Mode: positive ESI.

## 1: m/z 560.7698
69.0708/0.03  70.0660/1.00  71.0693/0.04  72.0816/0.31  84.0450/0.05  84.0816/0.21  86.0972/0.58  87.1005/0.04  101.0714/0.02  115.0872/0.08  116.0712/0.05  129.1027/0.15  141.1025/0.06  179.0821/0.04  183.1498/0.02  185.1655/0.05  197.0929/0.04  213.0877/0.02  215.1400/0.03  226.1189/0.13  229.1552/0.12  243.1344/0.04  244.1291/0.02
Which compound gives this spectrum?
By mass alone: 141.1025 C7H13N2O+, 129.1027 C6H13N2O+, 116.0712 C5H10NO2+, 115.0872 C5H11N2O+, 86.0972 C5H12N+, 84.0816 C5H10N+, 84.0450 C4H6NO+. Possible markers: 86.0972 (leucine or isoleucine immonium), 84.0816 (lysine or pipecolate immonium). tR 656 s.

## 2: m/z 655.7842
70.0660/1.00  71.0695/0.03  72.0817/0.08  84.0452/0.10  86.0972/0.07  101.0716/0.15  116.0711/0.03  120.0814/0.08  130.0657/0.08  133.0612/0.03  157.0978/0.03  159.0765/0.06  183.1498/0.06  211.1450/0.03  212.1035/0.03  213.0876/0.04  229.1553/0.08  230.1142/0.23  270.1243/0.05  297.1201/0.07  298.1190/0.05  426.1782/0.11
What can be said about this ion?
By mass alone: 130.0657 C9H8N+, 120.0814 C8H10N+, 101.0716 C4H9N2O+, 86.0972 C5H12N+, 84.0452 C4H6NO+. tR 658 s.

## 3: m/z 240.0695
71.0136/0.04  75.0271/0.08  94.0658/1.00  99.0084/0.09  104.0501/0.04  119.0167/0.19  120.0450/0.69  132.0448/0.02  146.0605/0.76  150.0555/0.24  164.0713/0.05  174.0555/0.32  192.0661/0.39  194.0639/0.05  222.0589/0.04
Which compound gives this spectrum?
Tentatively Thiobutacin, CSC(CC(=O)c1ccccc1N)C(=O)O (C11H13NO3S, [M+H]+). tR 622 s.
Chance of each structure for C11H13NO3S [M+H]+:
Thiobutacin, CSC(CC(=O)c1ccccc1N)C(=O)O (68%)
4-anilino-2-methylsulfanyl-4-oxobutanoic acid, CSC(CC(=O)Nc1ccccc1)C(=O)O (6%)
something else (26%)
Peaks:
m/z 222.0589 C11H12NO2S+ (loss of H2O)
m/z 194.0639 C10H12NOS+ (loss of CH2O2)
m/z 192.0661 C10H10NO3+ (loss of CH4S)
m/z 174.0555 C10H8NO2+ (loss of CH6OS)
m/z 164.0713 C9H10NO2+ (loss of C2H4OS)
m/z 150.0555 C8H8NO2+ (loss of C3H6OS)
m/z 146.0605 C9H8NO+ (loss of C2H6O2S)
m/z 120.0450 C7H6NO+ (loss of C4H8O2S)
m/z 119.0167 C4H7O2S+ (loss of C7H7NO)
m/z 104.0501 C7H6N+ (loss of C4H8O3S)
m/z 99.0084 C4H3O3+ (loss of C7H11NS)
m/z 94.0658 C6H8N+ (loss of C5H6O3S)
m/z 75.0271 C3H7S+ (loss of C8H7NO3)

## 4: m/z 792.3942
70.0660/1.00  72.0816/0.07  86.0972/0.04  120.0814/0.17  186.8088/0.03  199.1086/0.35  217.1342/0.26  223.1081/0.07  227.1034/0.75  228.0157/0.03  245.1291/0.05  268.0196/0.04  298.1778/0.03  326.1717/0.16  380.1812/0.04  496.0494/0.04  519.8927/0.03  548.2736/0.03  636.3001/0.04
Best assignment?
Ion C40H54N7O10+, likely [M+H]+ of C40H53N7O10; structure open. Likely class: Polypeptides. tR 631 s.
Chance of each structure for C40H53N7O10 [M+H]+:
CC(C)C(NC(=O)C(CCC(=O)O)NC(=O)C1CCCN1C(=O)C(Cc1ccccc1)NC(=O)C1CCCN1)C(=O)NC(Cc1ccccc1)C(=O)NCC(=O)O (in silico) (13%)
something else (87%)
Peaks:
m/z 496.0494 C19H10N7O10+
m/z 326.1717 C15H24N3O5+
m/z 245.1291 C14H17N2O2+
m/z 227.1034 C10H15N2O4+
m/z 223.1081 C11H15N2O3+
m/z 217.1342 C13H17N2O+
m/z 199.1086 C9H15N2O3+
m/z 120.0814 C8H10N+
m/z 72.0816 C4H10N+
m/z 70.0660 C4H8N+

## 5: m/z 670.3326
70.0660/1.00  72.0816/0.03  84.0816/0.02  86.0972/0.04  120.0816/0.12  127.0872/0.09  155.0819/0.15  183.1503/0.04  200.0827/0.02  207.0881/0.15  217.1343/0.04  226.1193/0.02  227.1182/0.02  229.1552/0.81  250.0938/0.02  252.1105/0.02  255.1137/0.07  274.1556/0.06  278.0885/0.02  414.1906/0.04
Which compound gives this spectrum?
By mass alone: 155.0819 C7H11N2O2+, 127.0872 C6H11N2O+, 120.0816 C8H10N+. tR 625 s.

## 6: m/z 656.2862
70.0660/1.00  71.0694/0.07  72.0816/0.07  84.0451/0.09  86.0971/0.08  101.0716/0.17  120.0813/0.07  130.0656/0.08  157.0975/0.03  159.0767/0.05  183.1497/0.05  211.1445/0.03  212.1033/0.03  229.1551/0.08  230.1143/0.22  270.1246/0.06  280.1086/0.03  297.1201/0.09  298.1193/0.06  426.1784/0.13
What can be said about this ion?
By mass alone: 130.0656 C9H8N+, 120.0813 C8H10N+, 101.0716 C4H9N2O+, 86.0971 C5H12N+, 84.0451 C4H6NO+. tR 658 s.

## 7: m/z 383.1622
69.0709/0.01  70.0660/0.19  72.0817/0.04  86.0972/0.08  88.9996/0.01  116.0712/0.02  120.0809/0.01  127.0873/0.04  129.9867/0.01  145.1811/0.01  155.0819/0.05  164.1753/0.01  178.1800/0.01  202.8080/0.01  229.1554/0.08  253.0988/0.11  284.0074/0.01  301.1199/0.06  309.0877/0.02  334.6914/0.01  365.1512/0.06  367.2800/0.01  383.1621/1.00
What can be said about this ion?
Ion C16H28N2NaO5S+, likely [M+Na]+ of C16H28N2O5S; structure open. This ion alone may not settle the call. tR 631 s.
Peaks:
m/z 383.1621 precursor
m/z 365.1512 C16H26N2NaO4S+ (loss of H2O)
m/z 301.1199 C11H22N2NaO4S+ (loss of C5H6O)
m/z 253.0988 C10H18N2NaO2S+ (loss of C6H10O3)
m/z 229.1554 C11H21N2O3+ (loss of C5H7NaO2S)
m/z 155.0819 C7H11N2O2+
m/z 127.0873 C6H11N2O+
m/z 120.0809 C8H10N+
m/z 116.0712 C5H10NO2+
m/z 88.9996 C4H2NaO+
m/z 86.0972 C5H12N+
m/z 72.0817 C4H10N+
m/z 70.0660 C4H8N+
m/z 69.0709 C5H9+

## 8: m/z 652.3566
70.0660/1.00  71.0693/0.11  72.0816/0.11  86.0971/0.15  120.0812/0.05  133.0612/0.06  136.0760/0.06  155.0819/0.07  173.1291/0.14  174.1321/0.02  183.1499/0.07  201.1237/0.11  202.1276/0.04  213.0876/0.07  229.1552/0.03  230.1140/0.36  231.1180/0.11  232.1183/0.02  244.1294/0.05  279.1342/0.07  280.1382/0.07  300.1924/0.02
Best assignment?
By mass alone: 173.1291 C8H17N2O2+, 155.0819 C7H11N2O2+, 136.0760 C8H10NO+, 86.0971 C5H12N+. Possible markers: 86.0971 (leucine or isoleucine immonium). tR 654 s.

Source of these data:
Organism: Pseudomonas fluorescens
Acquired on: Q Exactive
Preparation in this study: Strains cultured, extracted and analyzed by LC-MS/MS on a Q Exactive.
Sample metadata: strain: FW300-N2E3
Title: Tiny Earth JGI strains Batch 1
MassIVE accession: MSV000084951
